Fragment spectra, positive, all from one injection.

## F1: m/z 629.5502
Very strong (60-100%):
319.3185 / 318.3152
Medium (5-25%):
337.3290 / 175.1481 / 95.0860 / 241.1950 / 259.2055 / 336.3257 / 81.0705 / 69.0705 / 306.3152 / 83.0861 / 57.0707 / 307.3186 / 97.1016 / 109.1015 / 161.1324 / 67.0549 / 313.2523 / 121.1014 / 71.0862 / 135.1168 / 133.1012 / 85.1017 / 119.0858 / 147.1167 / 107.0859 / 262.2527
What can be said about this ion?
Ion formula probably C41H73O4+. This scan alone may not settle the call. Much of the strong signal is not assigned to this ion. Retention 25.5 min.

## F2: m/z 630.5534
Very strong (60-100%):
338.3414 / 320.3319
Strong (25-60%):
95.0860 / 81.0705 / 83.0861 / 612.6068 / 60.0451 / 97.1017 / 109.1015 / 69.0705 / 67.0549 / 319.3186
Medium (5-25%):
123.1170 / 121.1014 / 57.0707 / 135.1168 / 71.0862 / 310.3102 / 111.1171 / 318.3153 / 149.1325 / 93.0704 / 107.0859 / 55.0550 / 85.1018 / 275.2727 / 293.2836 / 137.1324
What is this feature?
Ion formula probably C41H73O4+. The selected precursor is its M+1 isotope peak. Retention 25.6 min.

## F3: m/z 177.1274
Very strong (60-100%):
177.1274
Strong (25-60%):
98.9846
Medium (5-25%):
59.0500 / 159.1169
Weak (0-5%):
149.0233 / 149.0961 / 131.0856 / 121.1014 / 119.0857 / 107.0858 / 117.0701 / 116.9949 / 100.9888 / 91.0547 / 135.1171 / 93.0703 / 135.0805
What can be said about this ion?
The ion is C12H17O+. Retention 25.5 min.

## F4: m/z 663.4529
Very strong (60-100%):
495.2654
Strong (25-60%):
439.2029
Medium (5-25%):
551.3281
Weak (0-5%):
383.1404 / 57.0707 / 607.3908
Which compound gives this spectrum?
Likely Tris(2,4-di-tert-butylphenyl)phosphate, CC(C)(C)c1ccc(OP(=O)(Oc2ccc(C(C)(C)C)cc2C(C)(C)C)Oc2ccc(C(C)(C)C)cc2C(C)(C)C)c(C(C)(C)C)c1 (C42H63O4P, [M+H]+). Retention 25.5 min.

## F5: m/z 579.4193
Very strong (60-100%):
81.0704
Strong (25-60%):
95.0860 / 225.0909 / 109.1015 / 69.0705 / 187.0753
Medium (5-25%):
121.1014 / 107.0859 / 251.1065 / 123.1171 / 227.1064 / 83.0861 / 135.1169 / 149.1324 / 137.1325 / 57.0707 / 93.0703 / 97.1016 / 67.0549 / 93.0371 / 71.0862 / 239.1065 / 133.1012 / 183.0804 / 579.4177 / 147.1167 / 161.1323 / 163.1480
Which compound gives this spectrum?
Ion formula probably C41H55O2+. Retention 25.5 min.
Fragment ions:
  579.4177 precursor
  251.1065 C17H15O2+
  239.1065 C16H15O2+
  227.1064 C15H15O2+
  225.0909 C15H13O2+
  187.0753 C12H11O2+
  183.0804 C13H11O+
  163.1480 C12H19+
  161.1323 C12H17+
  149.1324 C11H17+
  147.1167 C11H15+
  137.1325 C10H17+
  135.1169 C10H15+
  133.1012 C10H13+
  123.1171 C9H15+
  121.1014 C9H13+
  109.1015 C8H13+
  107.0859 C8H11+
  97.1016 C7H13+
  95.0860 C7H11+
  93.0703 C7H9+
  83.0861 C6H11+
  81.0704 C6H9+
  71.0862 C5H11+
  69.0705 C5H9+
  67.0549 C5H7+
  57.0707 C4H9+

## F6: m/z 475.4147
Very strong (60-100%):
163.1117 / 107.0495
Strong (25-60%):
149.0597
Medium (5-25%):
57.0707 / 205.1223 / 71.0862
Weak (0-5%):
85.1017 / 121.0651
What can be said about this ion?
Tentatively octadecyl 3-(3-tert-butyl-4-hydroxyphenyl)propanoate, CCCCCCCCCCCCCCCCCCOC(=O)CCc1ccc(O)c(C(C)(C)C)c1 or a related isomer (C31H54O3, [M+H]+). Likely class: Fatty Acyls. Retention 25.5 min.
Ranked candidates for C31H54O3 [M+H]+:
  octadecyl 3-(3-tert-butyl-4-hydroxyphenyl)propanoate, CCCCCCCCCCCCCCCCCCOC(=O)CCc1ccc(O)c(C(C)(C)C)c1, p=0.69
  tetradecyl 3-(3,5-ditert-butyl-4-hydroxyphenyl)propanoate, CCCCCCCCCCCCCCOC(=O)CCc1cc(C(C)(C)C)c(O)c(C(C)(C)C)c1, p=0.04
  other, p=0.27
Fragment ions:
  205.1223 C13H17O2+
  163.1117 C11H15O+
  149.0597 C9H9O2+
  107.0495 C7H7O+
  85.1017 C6H13+
  71.0862 C5H11+
  57.0707 C4H9+

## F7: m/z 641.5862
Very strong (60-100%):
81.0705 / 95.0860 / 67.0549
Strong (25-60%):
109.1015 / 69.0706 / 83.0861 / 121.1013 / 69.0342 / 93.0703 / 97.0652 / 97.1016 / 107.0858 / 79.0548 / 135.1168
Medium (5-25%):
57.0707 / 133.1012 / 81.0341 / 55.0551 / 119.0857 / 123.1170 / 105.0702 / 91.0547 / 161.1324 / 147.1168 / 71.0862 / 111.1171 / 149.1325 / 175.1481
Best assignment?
Ion formula probably C43H77O3+. Retention 25.5 min.
Fragment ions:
  175.1481 C13H19+
  161.1324 C12H17+
  149.1325 C11H17+
  147.1168 C11H15+
  135.1168 C10H15+
  133.1012 C10H13+
  123.1170 C9H15+
  121.1013 C9H13+
  119.0857 C9H11+
  111.1171 C8H15+
  109.1015 C8H13+
  107.0858 C8H11+
  105.0702 C8H9+
  97.1016 C7H13+
  97.0652 C6H9O+
  95.0860 C7H11+
  93.0703 C7H9+
  91.0547 C7H7+
  83.0861 C6H11+
  81.0705 C6H9+
  81.0341 C5H5O+
  79.0548 C6H7+
  71.0862 C5H11+
  69.0706 C5H9+
  69.0342 C4H5O+
  67.0549 C5H7+
  57.0707 C4H9+
  55.0551 C4H7+

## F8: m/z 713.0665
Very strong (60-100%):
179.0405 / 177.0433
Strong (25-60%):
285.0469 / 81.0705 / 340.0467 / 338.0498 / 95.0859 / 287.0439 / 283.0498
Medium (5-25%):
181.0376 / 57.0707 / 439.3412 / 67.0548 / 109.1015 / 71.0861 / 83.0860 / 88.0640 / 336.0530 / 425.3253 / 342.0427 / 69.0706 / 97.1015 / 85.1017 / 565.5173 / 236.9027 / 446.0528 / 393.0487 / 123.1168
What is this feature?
Low-mass fragments fit 123.1168 C9H15+, 109.1015 C8H13+, 97.1015 C7H13+, 95.0859 C7H11+, 85.1017 C6H13+, 83.0860 C6H11+, 81.0705 C6H9+, 71.0861 C5H11+, 67.0548 C5H7+. Retention 25.6 min.

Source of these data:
Study organism: Bathymodiolus antarcticus|1684310
MS platform: Q Exactive
Study design: Spatial metabolomics of deep-sea mussel gill tissue hosting intracellular symbiotic bacteria. The UPLC-MS/MS assay profiles gill filament extracts from several Bathymodiolus and related mussel species, alongside blanks.
Preparation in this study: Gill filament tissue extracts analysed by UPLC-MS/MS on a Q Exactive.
Material: gill filament
Title: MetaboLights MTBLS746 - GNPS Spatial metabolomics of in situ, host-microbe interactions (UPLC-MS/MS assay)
Keywords: GNPS Metabolomics MetaboLights
